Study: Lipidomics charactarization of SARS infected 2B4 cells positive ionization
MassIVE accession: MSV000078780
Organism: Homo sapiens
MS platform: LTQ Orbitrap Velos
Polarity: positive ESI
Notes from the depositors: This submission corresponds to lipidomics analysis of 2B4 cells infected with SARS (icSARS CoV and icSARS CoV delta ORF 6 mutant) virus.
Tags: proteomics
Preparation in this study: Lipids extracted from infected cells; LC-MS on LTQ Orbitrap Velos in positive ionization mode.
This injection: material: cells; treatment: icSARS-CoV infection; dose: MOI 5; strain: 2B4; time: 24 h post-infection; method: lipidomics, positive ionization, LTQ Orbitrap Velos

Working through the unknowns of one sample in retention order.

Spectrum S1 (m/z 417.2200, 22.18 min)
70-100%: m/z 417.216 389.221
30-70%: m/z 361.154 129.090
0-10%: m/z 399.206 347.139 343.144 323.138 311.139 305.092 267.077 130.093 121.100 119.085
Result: Fragments with one fitting formula: 129.090 C7H13O2+, 121.100 C9H13+, 119.085 C9H11+. No confident formula. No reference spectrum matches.

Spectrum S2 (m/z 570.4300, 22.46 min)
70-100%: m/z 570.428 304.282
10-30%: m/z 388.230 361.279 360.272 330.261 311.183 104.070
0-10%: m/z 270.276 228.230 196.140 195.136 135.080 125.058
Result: Fragments with one fitting formula: 135.080 C9H11O+, 104.070 C4H10NO2+. Tentative formulas, best first: C32H60NO7+ (83% of fragment height). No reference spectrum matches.

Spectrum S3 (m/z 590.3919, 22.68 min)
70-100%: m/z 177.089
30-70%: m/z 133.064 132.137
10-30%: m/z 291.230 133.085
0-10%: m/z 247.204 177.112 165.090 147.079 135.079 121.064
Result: Fragments with one fitting formula: 133.085 C6H13O3+, 132.137 C7H18NO+. No confident formula. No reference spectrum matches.

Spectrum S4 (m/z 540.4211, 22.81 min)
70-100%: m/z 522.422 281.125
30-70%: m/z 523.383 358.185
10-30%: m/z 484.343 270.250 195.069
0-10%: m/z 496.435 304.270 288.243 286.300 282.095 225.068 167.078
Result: Ion formula probably C31H58NO6+.

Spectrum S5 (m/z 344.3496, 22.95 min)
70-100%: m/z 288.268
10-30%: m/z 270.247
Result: Ion formula C21H46NO2+; adduct and structure open. A better scan would help confirm this. Much of the strong signal is not assigned to this ion.

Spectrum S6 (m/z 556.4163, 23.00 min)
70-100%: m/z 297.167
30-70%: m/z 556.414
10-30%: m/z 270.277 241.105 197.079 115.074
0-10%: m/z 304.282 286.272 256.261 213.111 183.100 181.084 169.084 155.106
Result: Ion formula probably C31H58NO7+.
Fragment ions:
- 115.074 C6H11O2+
- 155.106 C9H15O2+
- 169.084 C9H13O3+
- 181.084 C10H13O3+
- 183.100 C10H15O3+
- 197.079 C10H13O4+
- 213.111 C11H17O4+
- 241.105 C12H17O5+
- 256.261 C16H34NO+
- 270.277 C17H36NO+
- 297.167 C16H25O5+
- 304.282 C17H38NO3+
- 556.414 C31H58NO7+ (precursor)

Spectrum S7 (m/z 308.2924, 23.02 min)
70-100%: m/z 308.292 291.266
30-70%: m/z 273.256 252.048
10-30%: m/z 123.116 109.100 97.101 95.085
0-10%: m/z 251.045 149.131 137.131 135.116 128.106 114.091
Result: Tentatively the lipid FA 20:2 amide (C20H37NO, [M+H]+).
Fragment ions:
- 95.085 C7H11+
- 97.101 C7H13+
- 109.100 C8H13+
- 114.091 C6H12NO+
- 123.116 C9H15+
- 128.106 C7H14NO+
- 135.116 C10H15+
- 137.131 C10H17+
- 149.131 C11H17+
- 273.256 C20H33+ (loss of H2O + NH3)
- 291.266 C20H35O+ (loss of NH3)
- 308.292 C20H38NO+ (precursor)

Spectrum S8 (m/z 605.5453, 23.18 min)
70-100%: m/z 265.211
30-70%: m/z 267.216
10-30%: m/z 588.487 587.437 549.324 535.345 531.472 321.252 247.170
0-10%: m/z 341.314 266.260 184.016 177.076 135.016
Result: Ion formula probably C39H73O4+.

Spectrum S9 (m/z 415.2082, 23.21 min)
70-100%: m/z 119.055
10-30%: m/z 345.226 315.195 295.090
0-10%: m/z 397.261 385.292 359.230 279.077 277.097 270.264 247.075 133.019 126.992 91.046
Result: Ion formula probably C24H31O6+. A better scan would help confirm this.

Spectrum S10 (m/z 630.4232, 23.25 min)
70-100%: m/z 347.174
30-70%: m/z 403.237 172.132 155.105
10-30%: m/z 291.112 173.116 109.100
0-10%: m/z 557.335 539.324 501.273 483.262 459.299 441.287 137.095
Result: Ion formula probably C37H61NO5P+.
Fragment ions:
- 109.100 C8H13+
- 155.105 C9H15O2+
- 172.132 C9H18NO2+
- 291.112 C16H20O3P+
- 347.174 C20H28O3P+
- 403.237 C24H36O3P+
- 459.299 C28H44O3P+
- 501.273 C29H42O5P+
- 557.335 C33H50O5P+ (loss of C4H11N)

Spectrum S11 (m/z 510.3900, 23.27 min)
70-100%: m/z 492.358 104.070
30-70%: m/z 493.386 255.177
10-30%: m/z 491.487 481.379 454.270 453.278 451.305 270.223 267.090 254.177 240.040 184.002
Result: Ion formula probably C33H52NO3+.
Fragment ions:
- 104.070 C4H10NO2+
- 492.358 C33H48O3+•
- 493.386 C33H51NO2+•

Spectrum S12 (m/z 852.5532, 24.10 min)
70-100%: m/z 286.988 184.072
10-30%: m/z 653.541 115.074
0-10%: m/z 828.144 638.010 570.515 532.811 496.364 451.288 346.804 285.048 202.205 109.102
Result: Ion formula probably C43H83NO13P+. Another ion of the same compound would help confirm this.
Fragment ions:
- 115.074 C6H11O2+
- 184.072 C5H15NO4P+
- 451.288 C22H43O9+
- 653.541 C36H78O7P+

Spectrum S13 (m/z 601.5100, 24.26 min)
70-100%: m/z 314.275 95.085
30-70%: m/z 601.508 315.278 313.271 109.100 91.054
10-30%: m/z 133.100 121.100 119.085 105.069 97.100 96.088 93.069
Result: Fragments with one fitting formula: 133.100 C10H13+, 121.100 C9H13+, 119.085 C9H11+, 109.100 C8H13+, 105.069 C8H9+, 97.100 C7H13+, 95.085 C7H11+, 93.069 C7H9+, 91.054 C7H7+. No confident formula. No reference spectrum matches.

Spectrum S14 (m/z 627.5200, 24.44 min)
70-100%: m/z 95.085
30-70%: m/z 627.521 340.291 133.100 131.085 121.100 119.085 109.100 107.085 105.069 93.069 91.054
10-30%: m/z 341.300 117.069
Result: Fragments with one fitting formula: 133.100 C10H13+, 131.085 C10H11+, 121.100 C9H13+, 119.085 C9H11+, 117.069 C9H9+, 109.100 C8H13+, 107.085 C8H11+, 105.069 C8H9+, 95.085 C7H11+, 93.069 C7H9+, 91.054 C7H7+. No confident formula. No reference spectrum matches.

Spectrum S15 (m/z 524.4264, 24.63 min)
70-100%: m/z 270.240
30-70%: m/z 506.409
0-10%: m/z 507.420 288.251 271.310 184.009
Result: Ion formula probably C31H58NO5+. A better scan would help confirm this.
Fragment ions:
- 270.240 C16H32NO2+
- 288.251 C16H34NO3+

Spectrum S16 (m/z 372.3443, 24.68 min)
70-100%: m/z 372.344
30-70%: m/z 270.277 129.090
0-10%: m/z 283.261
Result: Ion formula probably C22H46NO3+.
Fragment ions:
- 129.090 C7H13O2+
- 270.277 C17H36NO+
- 283.261 C18H35O2+ (loss of C4H11NO)
- 372.344 C22H46NO3+ (precursor)

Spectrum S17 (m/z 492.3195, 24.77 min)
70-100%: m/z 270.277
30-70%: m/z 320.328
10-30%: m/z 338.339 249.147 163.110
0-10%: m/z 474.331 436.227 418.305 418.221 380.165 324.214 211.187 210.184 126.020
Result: Fragments with one fitting formula: 163.110 C11H15O+. Tentative formulas, best first: C28H47NO4P+ (61% of fragment height). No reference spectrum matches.

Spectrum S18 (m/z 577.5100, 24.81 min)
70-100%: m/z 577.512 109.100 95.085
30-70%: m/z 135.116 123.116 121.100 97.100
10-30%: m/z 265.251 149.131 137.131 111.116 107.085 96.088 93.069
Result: Fragments with one fitting formula: 149.131 C11H17+, 137.131 C10H17+, 135.116 C10H15+, 123.116 C9H15+, 121.100 C9H13+, 111.116 C8H15+, 109.100 C8H13+, 107.085 C8H11+, 97.100 C7H13+, 95.085 C7H11+, 93.069 C7H9+. Tentative formulas, best first: C32H69N2O6+ (91% of fragment height). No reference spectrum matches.

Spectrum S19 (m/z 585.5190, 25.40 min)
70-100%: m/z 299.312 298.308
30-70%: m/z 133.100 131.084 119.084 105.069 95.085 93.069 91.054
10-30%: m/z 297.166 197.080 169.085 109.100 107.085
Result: Fragments with one fitting formula: 133.100 C10H13+, 131.084 C10H11+, 119.084 C9H11+, 109.100 C8H13+, 107.085 C8H11+, 105.069 C8H9+, 95.085 C7H11+, 93.069 C7H9+, 91.054 C7H7+. No confident formula. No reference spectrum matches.

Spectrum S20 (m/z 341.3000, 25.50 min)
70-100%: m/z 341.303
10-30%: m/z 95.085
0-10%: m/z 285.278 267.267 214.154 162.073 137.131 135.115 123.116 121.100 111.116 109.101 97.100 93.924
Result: Ion formula probably C21H41O3+.
Fragment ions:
- 95.085 C7H11+
- 97.100 C7H13+
- 109.101 C8H13+
- 111.116 C8H15+
- 121.100 C9H13+
- 123.116 C9H15+
- 135.115 C10H15+
- 137.131 C10H17+
- 267.267 C18H35O+ (loss of C3H6O2)
- 341.303 C21H41O3+ (precursor)

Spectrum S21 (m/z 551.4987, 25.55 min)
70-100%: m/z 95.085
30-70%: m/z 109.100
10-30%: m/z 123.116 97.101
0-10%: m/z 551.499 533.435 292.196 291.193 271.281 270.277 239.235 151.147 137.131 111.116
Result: Ion formula C35H67O4+; adduct and structure open. Class: Glycerolipids.
Fragment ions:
- 95.085 C7H11+
- 97.101 C7H13+
- 109.100 C8H13+
- 111.116 C8H15+
- 123.116 C9H15+
- 137.131 C10H17+
- 151.147 C11H19+
- 239.235 C16H31O+
- 551.499 C35H67O4+ (precursor)

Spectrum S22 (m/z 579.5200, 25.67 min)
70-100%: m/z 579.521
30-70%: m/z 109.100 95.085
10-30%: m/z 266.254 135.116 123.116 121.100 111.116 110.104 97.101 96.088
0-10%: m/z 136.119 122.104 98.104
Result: Fragments with one fitting formula: 135.116 C10H15+, 123.116 C9H15+, 121.100 C9H13+, 111.116 C8H15+, 109.100 C8H13+, 97.101 C7H13+, 95.085 C7H11+. No confident formula. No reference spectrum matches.

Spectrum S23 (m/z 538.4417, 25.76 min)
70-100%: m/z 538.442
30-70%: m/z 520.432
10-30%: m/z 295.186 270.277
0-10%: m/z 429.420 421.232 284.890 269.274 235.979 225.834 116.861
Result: Ion formula probably C32H60NO5+.
Fragment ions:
- 270.277 C17H36NO+
- 520.432 C32H58NO4+ (loss of H2O)
- 538.442 C32H60NO5+ (precursor)

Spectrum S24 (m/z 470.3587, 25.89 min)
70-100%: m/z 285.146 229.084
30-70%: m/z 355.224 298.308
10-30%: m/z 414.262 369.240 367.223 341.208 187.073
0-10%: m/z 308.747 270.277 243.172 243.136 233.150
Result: Ion formula C30H48NO3+; adduct and structure open. A better scan would help confirm this.
Fragment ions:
- 187.073 C12H11O2+
- 229.084 C14H13O3+
- 243.136 C16H19O2+
- 243.172 C17H23O+
- 270.277 C17H36NO+
- 285.146 C18H21O3+
- 298.308 C19H40NO+
- 341.208 C22H29O3+
- 355.224 C23H31O3+
- 369.240 C24H33O3+

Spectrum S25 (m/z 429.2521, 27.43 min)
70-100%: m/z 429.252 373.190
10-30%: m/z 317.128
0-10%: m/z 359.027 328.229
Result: Losses from the precursor: C4H8 to 373.190. Tentative formulas, best first: C26H38O3P+ (84% of fragment height). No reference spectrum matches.

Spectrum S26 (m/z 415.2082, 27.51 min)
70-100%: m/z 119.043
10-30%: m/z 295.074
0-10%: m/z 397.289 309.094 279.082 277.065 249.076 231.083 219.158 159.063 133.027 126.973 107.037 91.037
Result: Ion formula C24H31O6+; adduct and structure open. A better scan would help confirm this. Much of the strong signal is not assigned to this ion.

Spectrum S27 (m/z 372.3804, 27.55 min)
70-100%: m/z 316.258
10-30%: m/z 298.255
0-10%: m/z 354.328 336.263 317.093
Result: Ion formula probably C23H50NO2+. Much of the strong signal is not assigned to this ion.

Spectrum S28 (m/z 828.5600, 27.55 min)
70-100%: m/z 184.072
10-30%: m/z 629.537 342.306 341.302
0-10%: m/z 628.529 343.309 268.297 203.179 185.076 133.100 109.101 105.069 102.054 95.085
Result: Tentatively the lipid PS 39:4 (C45H80NO10P, [M+H]+). What was isolated is the M+2 isotope of that ion.

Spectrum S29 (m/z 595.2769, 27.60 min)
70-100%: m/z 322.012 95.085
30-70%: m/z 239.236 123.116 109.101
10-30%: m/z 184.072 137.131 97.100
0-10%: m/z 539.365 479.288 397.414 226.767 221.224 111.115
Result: Fragments with one fitting formula: 137.131 C10H17+, 123.116 C9H15+, 111.115 C8H15+, 109.101 C8H13+, 97.100 C7H13+, 95.085 C7H11+. No confident formula. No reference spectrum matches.
